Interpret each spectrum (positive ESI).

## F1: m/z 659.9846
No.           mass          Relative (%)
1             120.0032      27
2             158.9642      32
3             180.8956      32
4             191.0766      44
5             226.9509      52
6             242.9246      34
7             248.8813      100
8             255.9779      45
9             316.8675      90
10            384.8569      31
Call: Likely inorganic or metal-containing ion. Retention 32 s.

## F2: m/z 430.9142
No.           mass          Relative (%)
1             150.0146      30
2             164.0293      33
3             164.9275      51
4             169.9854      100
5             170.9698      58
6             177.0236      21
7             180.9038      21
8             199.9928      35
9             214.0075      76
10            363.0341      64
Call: Likely inorganic or metal-containing ion. This scan alone may not settle the call. Retention 35 s.

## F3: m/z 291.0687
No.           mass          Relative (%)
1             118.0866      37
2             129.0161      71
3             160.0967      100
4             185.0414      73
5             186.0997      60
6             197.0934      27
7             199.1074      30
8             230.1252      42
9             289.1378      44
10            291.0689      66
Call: C9H16NaO9+; most likely C9H16O9 as [M+Na]+. No structure assigned. Some main peaks are unassigned, so the spectrum may be mixed. Retention 37 s.

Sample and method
Source: Kyphosus hawaiiensis
Acquired on: maXis
Preparation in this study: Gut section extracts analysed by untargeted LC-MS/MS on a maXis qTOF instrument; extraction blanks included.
Treatment: mixed Sargassum and Gracilaria diet
Material: gut (foregut or midgut)
Setting: farmed
Study: Kyphosid gut samples from Kona monodiet trials Feb 2020
